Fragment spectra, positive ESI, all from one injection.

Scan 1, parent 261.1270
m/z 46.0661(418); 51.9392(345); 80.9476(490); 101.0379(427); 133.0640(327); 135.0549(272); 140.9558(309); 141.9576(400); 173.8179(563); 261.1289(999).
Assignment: Ion formula probably C10H22NaO6+. Another ion of the same compound would help confirm this. Much of the strong signal is not assigned to this ion. Retention time: 26.6 min. Collision energy 20.

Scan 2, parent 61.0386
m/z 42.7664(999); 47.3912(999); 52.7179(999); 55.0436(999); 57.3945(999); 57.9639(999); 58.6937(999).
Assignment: Ion formula probably CH5N2O+. A better scan would help confirm this. Much of the strong signal is not assigned to this ion. Retention time: 26.6 min. Collision energy 20.

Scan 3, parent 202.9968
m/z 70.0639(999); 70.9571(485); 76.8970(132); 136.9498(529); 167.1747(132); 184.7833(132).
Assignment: Reads as inorganic or metal-containing ion. Confidence 0.65. Retention time: 26.6 min. Collision energy 20.

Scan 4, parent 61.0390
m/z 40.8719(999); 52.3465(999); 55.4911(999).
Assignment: Composition CH5N2O+; not identified further. A better scan would help confirm this. Much of the strong signal is not assigned to this ion. Retention time: 26.6 min. Collision energy 20.

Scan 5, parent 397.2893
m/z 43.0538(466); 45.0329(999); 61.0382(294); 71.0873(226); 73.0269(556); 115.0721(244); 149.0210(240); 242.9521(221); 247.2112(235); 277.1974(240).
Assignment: Ion formula probably C23H41O5+. A better scan would help confirm this. Confidence 0.70. Retention time: 26.7 min. Collision energy 20.
Peak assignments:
  277.1974 = C14H29O5+
  149.0210 = C8H5O3+
  73.0269 = C3H5O2+
  45.0329 = C2H5O+
  43.0538 = C3H7+

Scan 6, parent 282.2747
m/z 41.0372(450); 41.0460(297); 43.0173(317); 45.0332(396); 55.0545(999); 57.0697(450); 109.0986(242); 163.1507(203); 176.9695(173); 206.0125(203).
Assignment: Ion formula probably C18H36NO+. A better scan would help confirm this. Confidence 0.89. Retention time: 26.7 min. Collision energy 20.
Peak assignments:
  57.0697 = C4H9+
  55.0545 = C4H7+
  45.0332 = C2H5O+
  43.0173 = C2H3O+
  41.0372 = C3H5+

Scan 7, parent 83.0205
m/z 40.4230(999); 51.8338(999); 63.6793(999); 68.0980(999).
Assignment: Composition CH4N2NaO+; not identified further. Another ion of the same compound would help confirm this. Much of the strong signal is not assigned to this ion. Retention time: 26.7 min. Collision energy 20.

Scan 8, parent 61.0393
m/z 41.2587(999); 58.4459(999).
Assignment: Composition CH5N2O+; not identified further. A better scan would help confirm this. Retention time: 26.7 min. Collision energy 20.

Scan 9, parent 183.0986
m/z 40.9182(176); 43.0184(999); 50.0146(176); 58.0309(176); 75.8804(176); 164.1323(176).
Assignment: Likely dacarbazine, CN(C)N=Nc1[nH]cnc1C(N)=O (C6H10N6O, [M+H]+). A better scan would help confirm this. Confidence 0.71. Retention time: 26.7 min. Collision energy 20.
Chance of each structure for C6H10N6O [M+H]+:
  dacarbazine, CN(C)N=Nc1[nH]cnc1C(N)=O (0.71)
  something else (0.29)
Peak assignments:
  43.0184 = C2H3O+

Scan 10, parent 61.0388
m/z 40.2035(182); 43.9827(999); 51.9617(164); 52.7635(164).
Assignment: Composition CH5N2O+; not identified further. A better scan would help confirm this. Much of the strong signal is not assigned to this ion. Retention time: 26.7 min. Collision energy 20.

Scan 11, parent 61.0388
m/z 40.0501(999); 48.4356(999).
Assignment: Composition CH5N2O+; not identified further. A better scan would help confirm this. Much of the strong signal is not assigned to this ion. Retention time: 26.7 min. Collision energy 20.

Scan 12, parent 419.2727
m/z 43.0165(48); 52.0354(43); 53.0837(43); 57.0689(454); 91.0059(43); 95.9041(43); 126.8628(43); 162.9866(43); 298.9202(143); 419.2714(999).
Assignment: Ion formula probably C23H40NaO5+. Another ion of the same compound would help confirm this. Confidence 0.61. Retention time: 26.7 min. Collision energy 20.
Peak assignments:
  419.2714 = C23H40NaO5+ precursor
  57.0689 = C4H9+
  43.0165 = C2H3O+

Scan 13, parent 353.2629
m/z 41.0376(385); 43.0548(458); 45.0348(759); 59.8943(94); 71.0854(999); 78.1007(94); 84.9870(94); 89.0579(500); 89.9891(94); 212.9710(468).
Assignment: Ion formula probably C21H37O4+. Another ion of the same compound would help confirm this. Confidence 0.63. Retention time: 26.7 min. Collision energy 20.
Peak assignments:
  71.0854 = C5H11+
  45.0348 = C2H5O+
  43.0548 = C3H7+
  41.0376 = C3H5+

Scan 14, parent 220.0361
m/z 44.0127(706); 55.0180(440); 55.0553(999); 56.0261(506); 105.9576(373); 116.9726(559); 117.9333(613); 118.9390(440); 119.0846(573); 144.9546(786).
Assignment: Reads as inorganic or metal-containing ion. A better scan would help confirm this. Confidence 0.78. Retention time: 26.7 min. Collision energy 20.

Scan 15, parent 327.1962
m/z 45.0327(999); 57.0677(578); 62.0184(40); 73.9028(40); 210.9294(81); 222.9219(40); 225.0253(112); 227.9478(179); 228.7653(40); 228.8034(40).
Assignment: Low-mass fragments fit 57.0677 C4H9+, 45.0327 C2H5O+. Ranked ion formulas (unconfirmed): C18H31O3S+ 0.29. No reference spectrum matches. Retention time: 26.7 min. Collision energy 20.

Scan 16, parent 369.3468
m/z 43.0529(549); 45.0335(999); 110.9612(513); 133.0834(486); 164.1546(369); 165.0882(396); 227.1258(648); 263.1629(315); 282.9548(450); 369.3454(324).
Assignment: Low-mass fragments fit 45.0335 C2H5O+, 43.0529 C3H7+. Formula: undetermined. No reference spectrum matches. Retention time: 26.8 min. Collision energy 20.

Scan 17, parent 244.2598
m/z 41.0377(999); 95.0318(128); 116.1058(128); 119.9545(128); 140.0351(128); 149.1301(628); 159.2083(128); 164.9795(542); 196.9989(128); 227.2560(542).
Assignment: Low-mass fragments fit 41.0377 C3H5+. Formula: undetermined. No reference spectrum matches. Retention time: 26.8 min. Collision energy 20.

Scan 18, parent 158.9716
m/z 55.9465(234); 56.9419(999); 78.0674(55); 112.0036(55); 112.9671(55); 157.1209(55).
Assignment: Reads as inorganic or metal-containing ion. Confidence 0.65. Retention time: 26.9 min. Collision energy 20.

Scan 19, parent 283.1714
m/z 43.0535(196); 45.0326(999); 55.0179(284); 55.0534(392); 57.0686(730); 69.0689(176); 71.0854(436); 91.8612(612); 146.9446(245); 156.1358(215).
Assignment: Ion C12H27O7+, likely [M+H]+ of C12H26O7; structure open. A better scan would help confirm this. Confidence 0.79. Retention time: 26.9 min. Collision energy 20.
Chance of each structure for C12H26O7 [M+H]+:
  Hexaethylene glycol, OCCOCCOCCOCCOCCOCCO (0.18)
  OCCOCC(CCO)(COCCO)COCCO (0.08)
  something else (0.74)
Peak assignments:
  71.0854 = C5H11+
  69.0689 = C5H9+
  57.0686 = C4H9+
  55.0534 = C4H7+
  55.0179 = C3H3O+
  45.0326 = C2H5O+
  43.0535 = C3H7+

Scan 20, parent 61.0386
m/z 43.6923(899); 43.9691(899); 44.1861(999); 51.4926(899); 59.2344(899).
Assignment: Composition CH5N2O+; not identified further. A better scan would help confirm this. Much of the strong signal is not assigned to this ion. Retention time: 26.9 min. Collision energy 20.

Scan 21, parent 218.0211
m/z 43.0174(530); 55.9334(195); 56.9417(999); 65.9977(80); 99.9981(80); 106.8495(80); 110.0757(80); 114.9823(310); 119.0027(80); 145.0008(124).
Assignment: Reads as inorganic or metal-containing ion. A better scan would help confirm this. Confidence 0.78. Retention time: 26.9 min. Collision energy 20.

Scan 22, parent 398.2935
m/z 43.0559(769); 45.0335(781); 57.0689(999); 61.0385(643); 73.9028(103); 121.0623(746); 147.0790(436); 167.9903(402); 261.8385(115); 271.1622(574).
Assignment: Ion formula probably C23H41O5+. The selected precursor is its M+1 isotope peak. Confidence 0.67. Retention time: 27.0 min. Collision energy 20.

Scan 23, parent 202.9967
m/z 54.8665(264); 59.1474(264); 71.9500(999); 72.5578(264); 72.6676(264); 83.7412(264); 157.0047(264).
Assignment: Reads as inorganic or metal-containing ion. A better scan would help confirm this. Confidence 0.78. Retention time: 27.0 min. Collision energy 20.

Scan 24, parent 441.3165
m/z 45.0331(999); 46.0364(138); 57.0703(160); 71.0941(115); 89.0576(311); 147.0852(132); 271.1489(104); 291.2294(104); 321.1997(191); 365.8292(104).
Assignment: Low-mass fragments fit 89.0576 C4H9O2+, 57.0703 C4H9+, 45.0331 C2H5O+. Formula: undetermined. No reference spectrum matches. Retention time: 27.1 min. Collision energy 20.

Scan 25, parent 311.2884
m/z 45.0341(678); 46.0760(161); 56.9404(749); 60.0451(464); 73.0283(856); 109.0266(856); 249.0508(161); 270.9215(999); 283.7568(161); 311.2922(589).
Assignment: Low-mass fragments fit 73.0283 C3H5O2+, 60.0451 C2H6NO+, 45.0341 C2H5O+. Formula: undetermined. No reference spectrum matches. Retention time: 27.1 min. Collision energy 20.

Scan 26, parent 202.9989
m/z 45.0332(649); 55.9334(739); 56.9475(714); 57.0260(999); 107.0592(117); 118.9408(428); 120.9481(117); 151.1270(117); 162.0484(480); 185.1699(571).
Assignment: Reads as inorganic or metal-containing ion. A better scan would help confirm this. Confidence 0.75. Retention time: 27.1 min. Collision energy 20.

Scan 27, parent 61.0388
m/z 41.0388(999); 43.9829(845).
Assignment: Composition CH5N2O+; not identified further. A better scan would help confirm this. Much of the strong signal is not assigned to this ion. Retention time: 27.1 min. Collision energy 20.

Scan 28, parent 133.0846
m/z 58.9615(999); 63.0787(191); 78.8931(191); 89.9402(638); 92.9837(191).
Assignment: Ion formula probably C6H13O3+. Much of the strong signal is not assigned to this ion. Retention time: 27.1 min. Collision energy 20.

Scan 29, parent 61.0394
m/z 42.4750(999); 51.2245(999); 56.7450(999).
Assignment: Composition CH5N2O+; not identified further. A better scan would help confirm this. Much of the strong signal is not assigned to this ion. Retention time: 27.1 min. Collision energy 20.

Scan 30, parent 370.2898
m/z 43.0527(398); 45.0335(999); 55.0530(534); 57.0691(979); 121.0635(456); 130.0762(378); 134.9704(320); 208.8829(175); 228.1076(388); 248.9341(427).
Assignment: Low-mass fragments fit 57.0691 C4H9+, 55.0530 C4H7+, 45.0335 C2H5O+, 43.0527 C3H7+. Ranked ion formulas (unconfirmed): C21H40NO4+ 0.23. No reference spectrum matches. Retention time: 27.2 min. Collision energy 20.

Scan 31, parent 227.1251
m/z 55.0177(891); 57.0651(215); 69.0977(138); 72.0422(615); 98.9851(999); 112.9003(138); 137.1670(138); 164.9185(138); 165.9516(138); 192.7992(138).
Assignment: Low-mass fragments fit 55.0177 C3H3O+. Formula: undetermined. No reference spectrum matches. Retention time: 27.2 min. Collision energy 20.

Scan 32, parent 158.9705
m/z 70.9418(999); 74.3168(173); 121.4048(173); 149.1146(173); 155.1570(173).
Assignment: Reads as inorganic or metal-containing ion. A better scan would help confirm this. Confidence 0.78. Retention time: 27.2 min. Collision energy 20.

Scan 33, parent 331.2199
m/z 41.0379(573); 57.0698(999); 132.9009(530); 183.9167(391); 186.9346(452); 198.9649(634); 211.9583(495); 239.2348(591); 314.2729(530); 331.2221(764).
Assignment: Low-mass fragments fit 57.0698 C4H9+, 41.0379 C3H5+. Formula: undetermined. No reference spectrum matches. Retention time: 27.2 min. Collision energy 20.

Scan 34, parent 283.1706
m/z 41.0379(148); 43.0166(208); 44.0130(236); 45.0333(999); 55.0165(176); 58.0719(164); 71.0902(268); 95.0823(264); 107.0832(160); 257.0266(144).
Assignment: Low-mass fragments fit 55.0165 C3H3O+, 45.0333 C2H5O+, 43.0166 C2H3O+, 41.0379 C3H5+. Formula: undetermined. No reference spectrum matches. Retention time: 27.2 min. Collision energy 20.

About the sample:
Organism: Homo sapiens
Mass spectrometer: Bruker TIMS tof MS
Run details: material: urine; extract: FASP filtrate; chromatography: Reversed phase; Bruker Intensity Solo 1.8 C18-2 (2.1 × 100 mm 1.8 μm 90 Å); factor: Metabolite peak Area; sample source: Urine
Project: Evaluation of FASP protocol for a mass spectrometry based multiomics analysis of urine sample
